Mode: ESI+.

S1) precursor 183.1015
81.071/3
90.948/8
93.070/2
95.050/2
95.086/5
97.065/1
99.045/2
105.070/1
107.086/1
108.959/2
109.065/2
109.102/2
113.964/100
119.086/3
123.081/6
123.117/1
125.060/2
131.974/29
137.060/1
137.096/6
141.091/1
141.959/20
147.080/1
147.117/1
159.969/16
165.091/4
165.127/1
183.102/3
Reads as inorganic or metal-containing ion. Eluted at 13.7 min.

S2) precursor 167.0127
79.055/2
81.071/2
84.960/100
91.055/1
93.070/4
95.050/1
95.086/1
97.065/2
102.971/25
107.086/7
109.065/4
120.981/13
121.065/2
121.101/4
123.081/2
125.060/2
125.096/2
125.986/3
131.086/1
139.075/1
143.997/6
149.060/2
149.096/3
Reads as inorganic or metal-containing ion. Eluted at 13.7 min.

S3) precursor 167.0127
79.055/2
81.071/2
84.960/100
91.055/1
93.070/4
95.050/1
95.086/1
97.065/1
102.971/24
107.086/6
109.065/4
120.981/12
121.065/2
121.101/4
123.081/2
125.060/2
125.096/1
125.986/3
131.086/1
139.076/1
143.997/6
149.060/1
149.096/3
Reads as inorganic or metal-containing ion. Eluted at 13.6 min.

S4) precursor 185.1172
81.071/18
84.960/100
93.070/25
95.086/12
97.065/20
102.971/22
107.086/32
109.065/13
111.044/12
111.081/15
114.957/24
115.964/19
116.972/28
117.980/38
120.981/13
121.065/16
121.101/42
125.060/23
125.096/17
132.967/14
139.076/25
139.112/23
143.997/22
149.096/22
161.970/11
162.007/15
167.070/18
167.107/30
Likely formula C10H16O3 ([M+H]+, ion C10H17O3+). Eluted at 13.7 min.
Peaks:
167.107: C10H15O2+
139.112: C9H15O+
139.076: C8H11O2+
125.096: C8H13O+
125.060: C7H9O2+
121.065: C8H9O+
111.081: C7H11O+
111.044: C6H7O2+
109.065: C7H9O+
107.086: C8H11+
97.065: C6H9O+
95.086: C7H11+
93.070: C7H9+
81.071: C6H9+
Ranked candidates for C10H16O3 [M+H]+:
CC(=O)CCCCC1CCC(=O)O1 (in silico) (8%)
3-isopropenyl-6-oxoheptanoic acid, C=C(C)C(CCC(C)=O)CC(=O)O (8%)
not listed (84%)

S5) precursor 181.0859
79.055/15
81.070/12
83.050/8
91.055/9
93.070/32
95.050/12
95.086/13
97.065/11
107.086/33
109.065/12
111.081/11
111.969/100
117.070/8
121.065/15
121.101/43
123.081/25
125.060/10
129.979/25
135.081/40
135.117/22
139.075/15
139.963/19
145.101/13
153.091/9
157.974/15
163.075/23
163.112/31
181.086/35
The ion is C10H13O3+. Eluted at 13.6 min.
Peaks:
181.086: C10H13O3+ precursor
163.075: C10H11O2+
153.091: C9H13O2+
139.075: C8H11O2+
125.060: C7H9O2+
121.065: C8H9O+
117.070: C9H9+
111.081: C7H11O+
109.065: C7H9O+
107.086: C8H11+
97.065: C6H9O+
95.086: C7H11+
95.050: C6H7O+
93.070: C7H9+
91.055: C7H7+
83.050: C5H7O+
81.070: C6H9+
79.055: C6H7+

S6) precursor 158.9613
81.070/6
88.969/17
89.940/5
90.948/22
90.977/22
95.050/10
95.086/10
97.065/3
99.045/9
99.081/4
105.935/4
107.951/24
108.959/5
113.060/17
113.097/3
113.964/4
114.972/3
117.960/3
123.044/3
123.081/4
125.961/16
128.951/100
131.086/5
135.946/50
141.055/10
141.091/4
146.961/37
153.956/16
Reads as inorganic or metal-containing ion. Eluted at 13.7 min.

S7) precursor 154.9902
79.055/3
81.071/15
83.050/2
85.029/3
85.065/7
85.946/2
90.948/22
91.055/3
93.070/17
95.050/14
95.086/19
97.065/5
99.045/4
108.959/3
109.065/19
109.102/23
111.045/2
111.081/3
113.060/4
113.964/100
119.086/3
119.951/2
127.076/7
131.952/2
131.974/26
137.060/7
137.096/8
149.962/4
Likely iron adduct ion: FeC4H7N2O+. Eluted at 13.6 min.

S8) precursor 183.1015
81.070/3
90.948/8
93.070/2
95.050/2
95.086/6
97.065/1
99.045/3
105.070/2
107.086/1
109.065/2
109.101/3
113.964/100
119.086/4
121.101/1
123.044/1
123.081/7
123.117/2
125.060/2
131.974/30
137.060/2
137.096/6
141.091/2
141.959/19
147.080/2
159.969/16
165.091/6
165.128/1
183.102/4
Best ion formula, uncertain: C10H15O3+. Some main peaks are unassigned, so the spectrum may be mixed. Eluted at 13.8 min.

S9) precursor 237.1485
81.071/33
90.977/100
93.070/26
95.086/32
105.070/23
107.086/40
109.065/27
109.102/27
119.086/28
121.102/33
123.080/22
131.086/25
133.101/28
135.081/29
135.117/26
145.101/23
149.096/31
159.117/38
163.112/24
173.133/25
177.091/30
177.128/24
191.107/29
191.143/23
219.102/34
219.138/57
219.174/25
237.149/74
The ion is C14H21O3+. Eluted at 13.6 min.
Peaks:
237.149: C14H21O3+ precursor
219.138: C14H19O2+
191.143: C13H19O+
191.107: C12H15O2+
177.128: C12H17O+
177.091: C11H13O2+
173.133: C13H17+
163.112: C11H15O+
159.117: C12H15+
145.101: C11H13+
131.086: C10H11+
119.086: C9H11+
109.102: C8H13+
109.065: C7H9O+
107.086: C8H11+
105.070: C8H9+
95.086: C7H11+
93.070: C7H9+
81.071: C6H9+

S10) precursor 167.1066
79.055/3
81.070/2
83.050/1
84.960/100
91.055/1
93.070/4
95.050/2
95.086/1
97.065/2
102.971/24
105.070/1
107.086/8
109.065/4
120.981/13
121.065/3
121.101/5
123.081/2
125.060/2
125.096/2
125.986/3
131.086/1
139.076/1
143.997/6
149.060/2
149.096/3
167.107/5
Likely formula C10H14O2 ([M+H]+, ion C10H15O2+). Some main peaks are unassigned, so the spectrum may be mixed. Eluted at 13.7 min.

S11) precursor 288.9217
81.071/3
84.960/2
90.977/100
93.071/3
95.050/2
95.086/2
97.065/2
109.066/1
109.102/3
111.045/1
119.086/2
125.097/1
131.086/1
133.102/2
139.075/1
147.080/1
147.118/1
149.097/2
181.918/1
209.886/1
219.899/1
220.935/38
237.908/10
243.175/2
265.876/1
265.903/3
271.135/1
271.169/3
Reads as inorganic or metal-containing ion. A better scan would help confirm this. Eluted at 13.6 min.

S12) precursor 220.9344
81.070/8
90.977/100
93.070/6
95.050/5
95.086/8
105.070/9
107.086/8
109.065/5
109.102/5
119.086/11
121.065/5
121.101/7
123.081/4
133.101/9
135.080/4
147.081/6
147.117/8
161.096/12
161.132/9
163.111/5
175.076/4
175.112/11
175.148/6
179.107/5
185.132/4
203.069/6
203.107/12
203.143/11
No confident match or formula. Eluted at 13.6 min.

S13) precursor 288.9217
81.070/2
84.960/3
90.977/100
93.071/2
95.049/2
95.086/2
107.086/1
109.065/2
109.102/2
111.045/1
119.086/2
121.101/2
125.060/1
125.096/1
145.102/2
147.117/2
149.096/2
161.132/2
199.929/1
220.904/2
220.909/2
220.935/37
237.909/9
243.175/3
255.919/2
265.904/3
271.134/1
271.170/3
Reads as inorganic or metal-containing ion. Eluted at 13.7 min.

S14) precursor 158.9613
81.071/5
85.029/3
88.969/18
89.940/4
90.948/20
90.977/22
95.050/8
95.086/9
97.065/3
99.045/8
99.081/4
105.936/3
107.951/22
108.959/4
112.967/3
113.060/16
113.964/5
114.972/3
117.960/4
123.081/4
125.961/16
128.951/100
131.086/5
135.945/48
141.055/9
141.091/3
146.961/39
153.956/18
Reads as inorganic or metal-containing ion. Eluted at 13.6 min.

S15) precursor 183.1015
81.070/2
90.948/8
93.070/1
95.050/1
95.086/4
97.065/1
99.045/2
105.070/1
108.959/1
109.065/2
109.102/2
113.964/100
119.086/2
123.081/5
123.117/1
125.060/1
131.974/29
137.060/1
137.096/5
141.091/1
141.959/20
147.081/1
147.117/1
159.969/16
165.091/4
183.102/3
Reads as inorganic or metal-containing ion. Eluted at 13.6 min.

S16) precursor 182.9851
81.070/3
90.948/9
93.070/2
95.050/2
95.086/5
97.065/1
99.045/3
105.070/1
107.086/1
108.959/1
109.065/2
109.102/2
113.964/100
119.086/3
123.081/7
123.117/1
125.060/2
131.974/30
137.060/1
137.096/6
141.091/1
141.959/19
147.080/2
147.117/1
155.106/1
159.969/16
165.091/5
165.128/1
Reads as inorganic or metal-containing ion. A better scan would help confirm this. Eluted at 13.7 min.

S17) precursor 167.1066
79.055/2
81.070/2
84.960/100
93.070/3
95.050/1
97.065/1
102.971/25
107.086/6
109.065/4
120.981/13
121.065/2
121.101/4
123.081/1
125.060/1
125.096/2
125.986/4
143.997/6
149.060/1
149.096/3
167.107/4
Best ion formula, uncertain: C10H15O2+. Some main peaks are unassigned, so the spectrum may be mixed. Eluted at 13.6 min.

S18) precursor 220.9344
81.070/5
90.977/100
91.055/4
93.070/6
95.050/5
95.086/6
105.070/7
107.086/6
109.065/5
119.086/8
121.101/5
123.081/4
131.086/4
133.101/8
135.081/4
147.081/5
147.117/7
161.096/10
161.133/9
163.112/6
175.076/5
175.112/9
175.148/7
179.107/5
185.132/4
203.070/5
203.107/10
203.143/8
No confident match or formula. Eluted at 13.8 min.

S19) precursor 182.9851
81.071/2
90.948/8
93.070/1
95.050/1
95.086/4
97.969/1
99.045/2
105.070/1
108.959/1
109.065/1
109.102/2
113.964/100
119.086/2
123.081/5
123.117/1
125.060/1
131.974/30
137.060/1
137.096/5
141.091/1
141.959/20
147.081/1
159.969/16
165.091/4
Reads as inorganic or metal-containing ion. A better scan would help confirm this. Eluted at 13.6 min.

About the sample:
Organism listed for the study: Lingulodinium
MS platform: Q Exactive
Method: positive mode
Setting: coastal pier, red tide bloom
Material: sea spray aerosol (PPL extracted)
Data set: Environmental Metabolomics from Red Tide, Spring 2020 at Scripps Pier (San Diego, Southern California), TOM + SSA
